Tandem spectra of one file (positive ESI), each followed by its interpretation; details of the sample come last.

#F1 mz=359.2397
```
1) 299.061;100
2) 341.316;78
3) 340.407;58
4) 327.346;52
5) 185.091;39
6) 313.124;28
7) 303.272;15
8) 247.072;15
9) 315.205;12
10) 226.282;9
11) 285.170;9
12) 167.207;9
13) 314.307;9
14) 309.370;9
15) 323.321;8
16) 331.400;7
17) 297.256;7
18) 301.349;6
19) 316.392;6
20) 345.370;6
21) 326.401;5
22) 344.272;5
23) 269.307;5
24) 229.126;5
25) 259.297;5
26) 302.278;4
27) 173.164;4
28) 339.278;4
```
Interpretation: Likely siloxane background ion. This scan alone may not settle the call. Estimated probability 0.93. Elutes at 708 s.

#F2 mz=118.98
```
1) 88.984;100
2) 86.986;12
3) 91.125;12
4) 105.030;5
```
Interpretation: Likely inorganic or metal-containing ion. This scan alone may not settle the call. Estimated probability 0.78. Elutes at 798 s.

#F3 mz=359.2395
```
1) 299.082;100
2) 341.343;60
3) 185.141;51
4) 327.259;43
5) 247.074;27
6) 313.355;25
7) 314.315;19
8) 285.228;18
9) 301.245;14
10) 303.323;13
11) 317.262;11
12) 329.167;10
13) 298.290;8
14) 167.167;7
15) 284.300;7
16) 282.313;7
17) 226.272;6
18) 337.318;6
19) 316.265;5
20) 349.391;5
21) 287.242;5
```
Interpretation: Likely siloxane background ion. This scan alone may not settle the call. Estimated probability 0.93. Elutes at 712 s.

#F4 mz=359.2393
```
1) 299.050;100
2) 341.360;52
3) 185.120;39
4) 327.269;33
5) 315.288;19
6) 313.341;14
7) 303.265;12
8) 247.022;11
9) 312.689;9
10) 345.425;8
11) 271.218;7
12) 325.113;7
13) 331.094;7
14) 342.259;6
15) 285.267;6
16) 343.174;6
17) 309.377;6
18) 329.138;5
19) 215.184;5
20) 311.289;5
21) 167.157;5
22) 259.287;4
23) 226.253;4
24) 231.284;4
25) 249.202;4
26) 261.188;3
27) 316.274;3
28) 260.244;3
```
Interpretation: Likely siloxane background ion. This scan alone may not settle the call. Estimated probability 0.93. Elutes at 713 s.

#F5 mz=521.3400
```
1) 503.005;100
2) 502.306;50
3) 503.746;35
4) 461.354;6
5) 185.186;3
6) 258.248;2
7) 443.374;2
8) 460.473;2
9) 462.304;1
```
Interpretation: Ion formula probably C26H51NO7P+. The selected precursor is its M+1 isotope peak. Elutes at 738 s.

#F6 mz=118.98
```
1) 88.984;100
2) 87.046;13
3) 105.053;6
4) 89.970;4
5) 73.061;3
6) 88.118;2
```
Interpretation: Likely inorganic or metal-containing ion. This scan alone may not settle the call. Estimated probability 0.78. Elutes at 806 s.

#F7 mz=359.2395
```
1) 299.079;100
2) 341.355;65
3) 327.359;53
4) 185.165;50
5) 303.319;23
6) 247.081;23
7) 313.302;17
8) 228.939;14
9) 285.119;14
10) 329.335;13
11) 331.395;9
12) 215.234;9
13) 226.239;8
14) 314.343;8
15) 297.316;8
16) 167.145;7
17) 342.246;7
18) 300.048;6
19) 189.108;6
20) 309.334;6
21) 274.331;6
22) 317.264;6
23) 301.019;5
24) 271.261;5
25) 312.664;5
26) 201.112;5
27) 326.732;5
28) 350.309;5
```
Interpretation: Likely siloxane background ion. This scan alone may not settle the call. Estimated probability 0.93. Elutes at 711 s.

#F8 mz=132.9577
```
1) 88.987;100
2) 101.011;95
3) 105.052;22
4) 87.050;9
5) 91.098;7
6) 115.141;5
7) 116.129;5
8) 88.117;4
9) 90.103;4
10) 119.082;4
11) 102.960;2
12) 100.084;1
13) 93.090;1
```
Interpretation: Likely inorganic or metal-containing ion. This scan alone may not settle the call. Estimated probability 0.65. Elutes at 707 s.

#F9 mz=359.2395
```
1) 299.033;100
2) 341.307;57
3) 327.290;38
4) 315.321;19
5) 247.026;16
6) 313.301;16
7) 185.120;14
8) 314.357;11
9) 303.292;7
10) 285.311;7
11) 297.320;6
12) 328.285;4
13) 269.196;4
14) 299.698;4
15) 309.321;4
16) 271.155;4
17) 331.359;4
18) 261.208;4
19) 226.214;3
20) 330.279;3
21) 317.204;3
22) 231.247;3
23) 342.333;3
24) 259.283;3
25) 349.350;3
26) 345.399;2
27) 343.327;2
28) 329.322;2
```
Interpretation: Likely siloxane background ion. This scan alone may not settle the call. Estimated probability 0.93. Elutes at 715 s.

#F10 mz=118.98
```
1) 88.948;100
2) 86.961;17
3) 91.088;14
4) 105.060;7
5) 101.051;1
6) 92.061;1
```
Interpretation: Likely inorganic or metal-containing ion. This scan alone may not settle the call. Estimated probability 0.78. Elutes at 758 s.

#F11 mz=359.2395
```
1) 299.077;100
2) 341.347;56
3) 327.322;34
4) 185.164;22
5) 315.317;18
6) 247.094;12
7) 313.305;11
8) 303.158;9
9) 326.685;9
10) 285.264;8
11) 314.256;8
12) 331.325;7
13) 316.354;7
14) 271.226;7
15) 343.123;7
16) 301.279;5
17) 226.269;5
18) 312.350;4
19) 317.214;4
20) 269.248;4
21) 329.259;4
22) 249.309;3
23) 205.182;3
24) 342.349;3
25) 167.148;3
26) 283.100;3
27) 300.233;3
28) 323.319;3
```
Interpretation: Likely siloxane background ion. This scan alone may not settle the call. Estimated probability 0.93. Elutes at 714 s.

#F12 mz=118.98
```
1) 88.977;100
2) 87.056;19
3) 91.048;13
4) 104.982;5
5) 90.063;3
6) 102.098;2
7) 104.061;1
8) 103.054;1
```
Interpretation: Likely inorganic or metal-containing ion. This scan alone may not settle the call. Estimated probability 0.78. Elutes at 715 s.

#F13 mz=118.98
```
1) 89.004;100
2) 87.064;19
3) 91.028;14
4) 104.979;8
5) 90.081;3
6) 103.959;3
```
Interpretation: Likely inorganic or metal-containing ion. This scan alone may not settle the call. Estimated probability 0.78. Elutes at 761 s.

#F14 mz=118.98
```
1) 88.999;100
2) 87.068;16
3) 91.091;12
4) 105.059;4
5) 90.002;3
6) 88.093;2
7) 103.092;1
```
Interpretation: Likely inorganic or metal-containing ion. This scan alone may not settle the call. Estimated probability 0.78. Elutes at 706 s.

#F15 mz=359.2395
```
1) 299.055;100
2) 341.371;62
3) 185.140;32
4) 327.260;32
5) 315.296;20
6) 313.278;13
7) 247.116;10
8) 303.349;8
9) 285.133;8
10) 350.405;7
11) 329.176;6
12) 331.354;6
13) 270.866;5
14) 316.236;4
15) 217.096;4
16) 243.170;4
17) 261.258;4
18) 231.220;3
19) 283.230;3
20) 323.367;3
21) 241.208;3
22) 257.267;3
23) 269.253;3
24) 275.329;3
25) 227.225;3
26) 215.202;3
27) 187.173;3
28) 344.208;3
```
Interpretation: Likely siloxane background ion. This scan alone may not settle the call. Estimated probability 0.93. Elutes at 713 s.

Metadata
Mass spectrometer: LTQ Orbitrap Velos (Thermo Scientific)
Sample: run type: pooled QC
Dataset: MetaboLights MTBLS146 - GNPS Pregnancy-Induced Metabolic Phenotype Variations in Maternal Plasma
